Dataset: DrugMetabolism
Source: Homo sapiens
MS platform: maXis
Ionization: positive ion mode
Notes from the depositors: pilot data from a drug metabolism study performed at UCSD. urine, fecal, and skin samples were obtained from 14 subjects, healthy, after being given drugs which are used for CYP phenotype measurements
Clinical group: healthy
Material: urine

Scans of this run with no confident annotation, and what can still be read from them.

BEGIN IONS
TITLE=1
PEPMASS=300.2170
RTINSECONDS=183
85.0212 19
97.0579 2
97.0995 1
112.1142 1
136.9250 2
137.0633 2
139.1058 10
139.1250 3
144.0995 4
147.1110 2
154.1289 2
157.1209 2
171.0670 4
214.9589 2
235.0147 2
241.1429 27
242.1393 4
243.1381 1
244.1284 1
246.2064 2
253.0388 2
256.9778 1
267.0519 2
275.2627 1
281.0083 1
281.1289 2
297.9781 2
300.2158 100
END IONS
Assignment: Best ion formula, uncertain: C16H30NO4+. A better scan would help confirm this.

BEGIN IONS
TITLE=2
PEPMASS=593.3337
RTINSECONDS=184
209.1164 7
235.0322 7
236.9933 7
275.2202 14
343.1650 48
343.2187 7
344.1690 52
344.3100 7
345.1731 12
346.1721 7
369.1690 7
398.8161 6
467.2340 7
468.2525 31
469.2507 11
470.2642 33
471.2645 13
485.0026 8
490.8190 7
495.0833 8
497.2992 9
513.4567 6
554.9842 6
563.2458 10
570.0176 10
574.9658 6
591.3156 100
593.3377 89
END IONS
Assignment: Best ion formula, uncertain: C33H45N4O6+. Likely class: Tetrapyrroles and derivatives.
Annotated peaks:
  209.1164 = C12H17O3+
  235.0322 = C10H7N2O5+
  369.1690 = C22H25O5+
  467.2340 = C30H31N2O3+
  468.2525 = C31H34NO3+
  469.2507 = C30H33N2O3+
  471.2645 = C30H35N2O3+
  497.2992 = C29H41N2O5+ loss of C4H4N2O
  593.3377 = C33H45N4O6+ precursor
Structure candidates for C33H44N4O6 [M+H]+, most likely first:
  0.46 Urobilinogen, CCC1=C(C)C(Cc2[nH]c(Cc3[nH]c(CC4NC(=O)C(C)=C4CC)c(C)c3CCC(=O)O)c(CCC(=O)O)c2C)NC1=O
  0.54 other

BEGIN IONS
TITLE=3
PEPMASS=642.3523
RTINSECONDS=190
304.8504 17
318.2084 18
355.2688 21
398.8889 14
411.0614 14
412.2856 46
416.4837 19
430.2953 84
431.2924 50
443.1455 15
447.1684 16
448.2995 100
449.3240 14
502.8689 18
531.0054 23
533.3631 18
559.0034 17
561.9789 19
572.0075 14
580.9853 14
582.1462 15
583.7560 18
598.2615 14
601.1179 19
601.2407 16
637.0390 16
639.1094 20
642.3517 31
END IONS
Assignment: Best ion formula, uncertain: C32H52NO12+. A better scan would help confirm this.

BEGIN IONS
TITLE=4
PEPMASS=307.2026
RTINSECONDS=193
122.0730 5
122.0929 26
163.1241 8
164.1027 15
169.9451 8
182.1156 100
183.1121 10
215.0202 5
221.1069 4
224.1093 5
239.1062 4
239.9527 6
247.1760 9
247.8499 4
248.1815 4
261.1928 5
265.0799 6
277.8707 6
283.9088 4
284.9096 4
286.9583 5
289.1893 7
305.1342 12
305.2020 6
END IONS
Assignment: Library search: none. Ranked ion formulas (unconfirmed): C17H27N2O3+, score 0.49.

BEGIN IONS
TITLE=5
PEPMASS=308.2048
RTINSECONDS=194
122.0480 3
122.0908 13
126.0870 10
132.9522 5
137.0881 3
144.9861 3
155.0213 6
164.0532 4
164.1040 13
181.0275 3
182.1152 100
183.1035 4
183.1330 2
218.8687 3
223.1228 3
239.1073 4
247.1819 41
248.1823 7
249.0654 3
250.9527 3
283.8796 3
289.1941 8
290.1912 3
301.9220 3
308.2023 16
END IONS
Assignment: Best ion formula, uncertain: C17H27N2O3+. What was isolated is the M+1 isotope of that ion.

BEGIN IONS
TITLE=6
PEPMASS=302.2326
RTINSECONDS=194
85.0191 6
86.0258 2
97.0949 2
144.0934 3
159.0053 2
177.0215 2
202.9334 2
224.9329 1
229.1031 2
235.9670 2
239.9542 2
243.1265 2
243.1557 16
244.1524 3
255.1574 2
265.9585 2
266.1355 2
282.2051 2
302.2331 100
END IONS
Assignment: Best ion formula, uncertain: C16H32NO4+. A better scan would help confirm this.

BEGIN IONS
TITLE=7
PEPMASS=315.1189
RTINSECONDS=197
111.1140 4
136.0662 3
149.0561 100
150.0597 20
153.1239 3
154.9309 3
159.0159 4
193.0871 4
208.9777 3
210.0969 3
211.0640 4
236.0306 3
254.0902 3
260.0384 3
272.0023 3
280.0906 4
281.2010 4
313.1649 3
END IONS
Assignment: Best ion formula, uncertain: C18H19O5+. A better scan would help confirm this. Some main peaks are unassigned, so the spectrum may be mixed.

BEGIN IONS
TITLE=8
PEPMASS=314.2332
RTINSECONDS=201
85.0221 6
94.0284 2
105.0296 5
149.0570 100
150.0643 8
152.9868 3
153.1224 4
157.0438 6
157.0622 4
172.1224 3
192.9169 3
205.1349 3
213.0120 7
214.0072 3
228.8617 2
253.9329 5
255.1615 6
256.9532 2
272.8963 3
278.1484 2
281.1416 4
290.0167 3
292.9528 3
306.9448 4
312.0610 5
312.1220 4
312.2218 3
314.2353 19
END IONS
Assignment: Best ion formula, uncertain: C17H32NO4+. A better scan would help confirm this. Some main peaks are unassigned, so the spectrum may be mixed.

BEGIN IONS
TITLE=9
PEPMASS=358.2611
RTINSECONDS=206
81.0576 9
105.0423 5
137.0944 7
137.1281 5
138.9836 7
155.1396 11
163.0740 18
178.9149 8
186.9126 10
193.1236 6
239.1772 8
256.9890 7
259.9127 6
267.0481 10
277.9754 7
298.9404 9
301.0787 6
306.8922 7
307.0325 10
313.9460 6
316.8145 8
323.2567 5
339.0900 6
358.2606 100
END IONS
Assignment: Best ion formula, uncertain: C19H36NO5+. A better scan would help confirm this.

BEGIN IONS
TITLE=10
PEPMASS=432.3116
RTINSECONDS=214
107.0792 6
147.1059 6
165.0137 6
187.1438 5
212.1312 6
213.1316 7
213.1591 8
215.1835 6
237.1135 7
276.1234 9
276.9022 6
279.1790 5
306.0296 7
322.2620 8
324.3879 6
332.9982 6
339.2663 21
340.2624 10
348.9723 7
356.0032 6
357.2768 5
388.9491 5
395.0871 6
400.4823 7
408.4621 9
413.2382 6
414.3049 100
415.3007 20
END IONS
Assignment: Composition C26H42NO4+; not identified further.

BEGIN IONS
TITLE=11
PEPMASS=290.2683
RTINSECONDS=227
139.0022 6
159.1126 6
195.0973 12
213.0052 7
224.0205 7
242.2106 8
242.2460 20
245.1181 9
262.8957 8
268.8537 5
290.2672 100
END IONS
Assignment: Best ion formula, uncertain: C16H36NO3+.

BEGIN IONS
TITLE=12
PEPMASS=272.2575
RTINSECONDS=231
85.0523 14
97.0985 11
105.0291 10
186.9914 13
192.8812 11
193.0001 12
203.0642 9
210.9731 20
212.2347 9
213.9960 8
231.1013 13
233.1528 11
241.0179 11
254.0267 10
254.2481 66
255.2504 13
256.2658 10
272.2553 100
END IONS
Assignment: Best ion formula, uncertain: C16H34NO2+.

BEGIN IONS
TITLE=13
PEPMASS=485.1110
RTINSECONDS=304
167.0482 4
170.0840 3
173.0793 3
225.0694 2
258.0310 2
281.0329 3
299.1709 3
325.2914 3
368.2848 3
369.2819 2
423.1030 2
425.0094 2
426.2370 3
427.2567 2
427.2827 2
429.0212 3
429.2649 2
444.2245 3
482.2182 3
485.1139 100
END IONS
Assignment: Best ion formula, uncertain: C23H21F3N2NaO3S+. This ion alone may not settle the call.

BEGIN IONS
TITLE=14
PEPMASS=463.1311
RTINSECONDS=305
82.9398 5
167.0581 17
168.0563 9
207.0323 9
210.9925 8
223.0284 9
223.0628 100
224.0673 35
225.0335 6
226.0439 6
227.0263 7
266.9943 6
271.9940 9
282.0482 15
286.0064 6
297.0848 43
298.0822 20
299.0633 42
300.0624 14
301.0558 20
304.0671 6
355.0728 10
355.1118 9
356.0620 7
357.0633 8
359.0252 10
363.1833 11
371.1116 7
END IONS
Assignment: Best ion formula, uncertain: C23H22F3N2O3S+. A better scan would help confirm this.
Annotated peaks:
  167.0581 = C11H7N2+
  226.0439 = C14H6F2N+
  301.0558 = C16H8F3N2O+
  357.0633 = C19H12F3N2S+
  359.0252 = C17H9F2N2O3S+
  371.1116 = C21H20FO3S+ loss of C2H2F2N2

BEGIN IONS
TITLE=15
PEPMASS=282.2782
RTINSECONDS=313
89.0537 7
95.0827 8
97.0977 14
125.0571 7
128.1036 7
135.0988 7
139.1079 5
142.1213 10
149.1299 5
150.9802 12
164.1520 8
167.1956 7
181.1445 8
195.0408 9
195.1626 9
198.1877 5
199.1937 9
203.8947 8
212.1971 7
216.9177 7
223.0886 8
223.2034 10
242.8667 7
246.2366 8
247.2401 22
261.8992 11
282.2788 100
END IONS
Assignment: Best ion formula, uncertain: C18H36NO+.

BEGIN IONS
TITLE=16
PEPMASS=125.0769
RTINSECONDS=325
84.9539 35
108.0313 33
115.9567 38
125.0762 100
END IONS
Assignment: Reads as inorganic or metal-containing ion. A better scan would help confirm this.

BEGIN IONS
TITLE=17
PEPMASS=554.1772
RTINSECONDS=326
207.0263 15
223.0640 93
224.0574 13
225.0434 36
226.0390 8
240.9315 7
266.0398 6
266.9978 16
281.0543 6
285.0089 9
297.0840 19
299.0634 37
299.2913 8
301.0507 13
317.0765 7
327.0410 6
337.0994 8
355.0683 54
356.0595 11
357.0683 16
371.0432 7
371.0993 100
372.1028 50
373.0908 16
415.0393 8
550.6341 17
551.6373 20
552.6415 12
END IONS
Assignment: Reads as siloxane background ion.

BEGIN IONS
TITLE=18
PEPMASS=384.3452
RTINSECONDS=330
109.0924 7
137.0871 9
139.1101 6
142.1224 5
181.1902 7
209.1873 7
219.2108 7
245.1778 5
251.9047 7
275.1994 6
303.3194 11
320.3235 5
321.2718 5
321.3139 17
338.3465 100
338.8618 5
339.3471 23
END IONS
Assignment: Composition C23H46NO3+; not identified further. A better scan would help confirm this. Some main peaks are unassigned, so the spectrum may be mixed.

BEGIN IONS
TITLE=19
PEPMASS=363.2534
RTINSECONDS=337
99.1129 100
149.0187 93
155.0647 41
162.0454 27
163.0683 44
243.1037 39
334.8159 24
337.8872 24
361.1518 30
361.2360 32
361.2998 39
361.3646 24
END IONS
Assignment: Best ion formula, uncertain: C22H35O4+. A better scan would help confirm this. Some main peaks are unassigned, so the spectrum may be mixed.
